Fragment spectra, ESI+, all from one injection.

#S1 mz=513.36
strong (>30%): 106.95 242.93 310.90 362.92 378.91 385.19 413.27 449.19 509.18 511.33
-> Best ion formula, uncertain: C32H49O5+. The call may need more than this one scan. tR 2835 s.

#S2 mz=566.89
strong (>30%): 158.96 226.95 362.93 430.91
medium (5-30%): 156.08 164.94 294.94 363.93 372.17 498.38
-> Reads as inorganic or metal-containing ion. tR 2836 s.

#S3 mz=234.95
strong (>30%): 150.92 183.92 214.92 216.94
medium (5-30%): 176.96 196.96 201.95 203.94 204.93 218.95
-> Reads as inorganic or metal-containing ion. tR 2845 s.

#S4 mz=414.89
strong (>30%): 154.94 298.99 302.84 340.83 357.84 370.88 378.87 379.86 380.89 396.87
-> Reads as inorganic or metal-containing ion. tR 2858 s.

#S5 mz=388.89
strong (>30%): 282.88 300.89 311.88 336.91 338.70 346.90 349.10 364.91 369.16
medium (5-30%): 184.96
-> Reads as inorganic or metal-containing ion. tR 2861 s.

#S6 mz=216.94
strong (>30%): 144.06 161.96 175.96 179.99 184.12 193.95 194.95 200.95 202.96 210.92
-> Reads as inorganic or metal-containing ion. tR 2862 s.

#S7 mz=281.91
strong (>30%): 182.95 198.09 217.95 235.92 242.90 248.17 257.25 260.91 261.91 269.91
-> Reads as inorganic or metal-containing ion. tR 2862 s.

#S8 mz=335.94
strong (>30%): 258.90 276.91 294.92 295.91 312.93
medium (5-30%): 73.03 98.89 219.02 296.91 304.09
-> Reads as inorganic or metal-containing ion. tR 2869 s.

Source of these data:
Mass spectrometer: maXis
Sample: dose: 2 mg per 100 uL; material: plant feed; run type: medium control
Title: Autism MIA mouse model 20140808
Accession: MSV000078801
